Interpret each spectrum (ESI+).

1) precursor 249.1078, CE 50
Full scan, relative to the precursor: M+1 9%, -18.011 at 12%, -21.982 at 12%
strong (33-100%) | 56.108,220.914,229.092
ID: Best ion formula, uncertain: C9H17N2O6+. This scan alone may not settle the call. Some main peaks are unassigned, so the spectrum may be mixed. tR 724 s.

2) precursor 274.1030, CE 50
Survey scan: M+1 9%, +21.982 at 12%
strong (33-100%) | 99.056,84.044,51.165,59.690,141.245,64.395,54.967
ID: Best ion formula, uncertain: C10H16N3O6+. Some main peaks are unassigned, so the spectrum may be mixed. tR 724 s.

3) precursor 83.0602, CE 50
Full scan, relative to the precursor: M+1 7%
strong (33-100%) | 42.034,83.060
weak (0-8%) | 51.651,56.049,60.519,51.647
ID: The ion is C4H7N2+. tR 725 s.
Assigned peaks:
m/z 83.060 C4H7N2+ (precursor)
m/z 42.034 C2H4N+ (loss of C2H3N)

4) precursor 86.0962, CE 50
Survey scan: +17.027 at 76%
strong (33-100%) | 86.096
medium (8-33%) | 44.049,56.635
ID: The ion is C5H12N+. This scan alone may not settle the call. tR 725 s.
Assigned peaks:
m/z 86.096 C5H12N+ (precursor)
m/z 44.049 C2H6N+ (loss of C3H6)

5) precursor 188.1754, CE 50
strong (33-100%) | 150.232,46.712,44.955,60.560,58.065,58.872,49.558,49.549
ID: The ion is C9H22N3O+. This scan alone may not settle the call. Some main peaks are unassigned, so the spectrum may be mixed. The spectrum may be mixed. tR 724 s.

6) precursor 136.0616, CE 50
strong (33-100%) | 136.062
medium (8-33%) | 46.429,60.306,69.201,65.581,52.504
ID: The ion is C5H6N5+. This scan alone may not settle the call. tR 725 s.

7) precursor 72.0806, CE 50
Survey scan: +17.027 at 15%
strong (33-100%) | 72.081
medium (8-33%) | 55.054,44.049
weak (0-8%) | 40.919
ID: Ion C4H10N+, likely [M+H]+ of C4H9N; structure open. tR 725 s.
Chance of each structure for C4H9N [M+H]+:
Pyrrolidine, C1CCNC1 (0.06)
butan-1-imine, CCCC=N (0.05)
none of these (0.89)
Assigned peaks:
m/z 72.081 C4H10N+ (precursor)
m/z 55.054 C4H7+ (loss of NH3)
m/z 44.049 C2H6N+ (loss of C2H4)

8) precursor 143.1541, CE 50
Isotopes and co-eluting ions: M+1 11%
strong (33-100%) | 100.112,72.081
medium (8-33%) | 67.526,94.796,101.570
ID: The ion is C8H19N2+. tR 725 s.
Assigned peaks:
m/z 100.112 C6H14N+ (loss of C2H5N)
m/z 72.081 C4H10N+ (loss of C4H9N)

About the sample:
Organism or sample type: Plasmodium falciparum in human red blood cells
MS platform: Thermo Orbitrap Exploris 240
Sample: health: infected; time: 8 h; material: red blood cells; strain: PfD7-GFP; dose: 41 µM; chromatography: HILIC; Atlantis Premier BEH Z-HILIC (100 x 2.1mm, 1.7um)
Title: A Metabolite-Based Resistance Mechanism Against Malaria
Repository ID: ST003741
